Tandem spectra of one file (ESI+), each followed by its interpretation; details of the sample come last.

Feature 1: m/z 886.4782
vs, > 50 %:
253.1946 [C19H25+],271.2042 [C19H27O+],405.2786 [C28H37O2+],423.2880 [C28H39O3+]
s, 15–50 %:
147.0645 [C6H11O4+],171.1015 [C9H15O3+],251.1797 [C19H23+],269.1909,272.2067,353.2320 [C20H33O5+]
Interpretation: Ion formula probably C44H72NO17+. Confidence 0.68. Retention 5.2 min.

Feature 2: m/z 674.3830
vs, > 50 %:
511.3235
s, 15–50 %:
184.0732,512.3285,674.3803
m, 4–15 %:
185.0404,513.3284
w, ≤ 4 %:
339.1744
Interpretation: Tentative formulas, best first: C35H57NNaO10+ (score 0.13, explains 93%). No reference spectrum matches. Retention 7.7 min.

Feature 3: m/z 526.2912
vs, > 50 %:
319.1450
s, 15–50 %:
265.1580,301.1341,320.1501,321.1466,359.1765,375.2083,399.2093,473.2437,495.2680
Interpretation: No confident formula. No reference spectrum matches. Retention 5.5 min.

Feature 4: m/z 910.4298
vs, > 50 %:
231.0490 [C9H11O7+],249.0612 [C12H11NO5+•]
s, 15–50 %:
105.0171 [C3H5O4+],127.0386 [C6H7O3+],145.0478 [C6H9O4+],303.2313 [C20H31O2+],393.1026 [C15H21O12+],399.2384,411.1130
m, 4–15 %:
613.1650
Interpretation: Ion formula probably C41H68NO21+. Confidence 0.70. Retention 5.5 min.

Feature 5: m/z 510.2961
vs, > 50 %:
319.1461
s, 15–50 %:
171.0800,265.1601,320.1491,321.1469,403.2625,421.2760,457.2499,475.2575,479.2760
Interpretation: Precursor loses H2O + NH3 to 475.2575. No confident formula. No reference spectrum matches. Retention 6.6 min.

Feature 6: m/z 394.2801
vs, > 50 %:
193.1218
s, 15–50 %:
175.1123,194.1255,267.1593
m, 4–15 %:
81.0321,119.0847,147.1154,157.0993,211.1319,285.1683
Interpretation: Small ions: 147.1154 C11H15+, 119.0847 C9H11+. Tentative formulas, best first: C19H40NO7+ (score 0.34, explains 53%). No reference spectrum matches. Retention 5.5 min.

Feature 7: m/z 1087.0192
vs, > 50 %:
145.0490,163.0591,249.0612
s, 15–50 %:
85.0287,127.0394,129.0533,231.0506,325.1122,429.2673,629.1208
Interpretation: Small ions: 85.0287 C4H5O2+. No confident formula. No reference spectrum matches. Retention 5.5 min.

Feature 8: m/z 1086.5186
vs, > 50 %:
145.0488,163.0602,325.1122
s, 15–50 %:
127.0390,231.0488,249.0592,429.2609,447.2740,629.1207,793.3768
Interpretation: Small ions: 127.0390 C6H7O3+. No confident formula. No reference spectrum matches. Retention 5.3 min.

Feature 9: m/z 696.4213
vs, > 50 %:
167.0694 [C9H11O3+],233.1001 [C10H17O6+]
s, 15–50 %:
127.0389 [C6H7O3+],139.0768,183.1742 [C12H23O+]
m, 4–15 %:
97.0274 [C5H5O2+],168.0709,181.0825 [C8H14NaO3+],247.1169 [C11H19O6+],469.2718
Interpretation: Ion formula probably C35H64NNaO9P+. Another ion of the same compound would help confirm this. Confidence 0.56. Retention 7.7 min.

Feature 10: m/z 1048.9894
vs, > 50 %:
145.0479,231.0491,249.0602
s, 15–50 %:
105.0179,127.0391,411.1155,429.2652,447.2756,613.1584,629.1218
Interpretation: Small ions: 127.0391 C6H7O3+, 105.0179 C3H5O4+. No confident formula. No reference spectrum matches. Retention 5.6 min.

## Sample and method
Source given for the study: food metagenome
MS platform: maXis
Sample: setting: solid material, frozen; material: Salsa_verde_or_salsa_green; extract: ethanol-water (19:1); method: C18 reverse phase UHPLC, ESI positive, Bruker maXis impact HD; food category: food_source_plant
Project: GFOP - Food - Beverage - Data set 1
Tags: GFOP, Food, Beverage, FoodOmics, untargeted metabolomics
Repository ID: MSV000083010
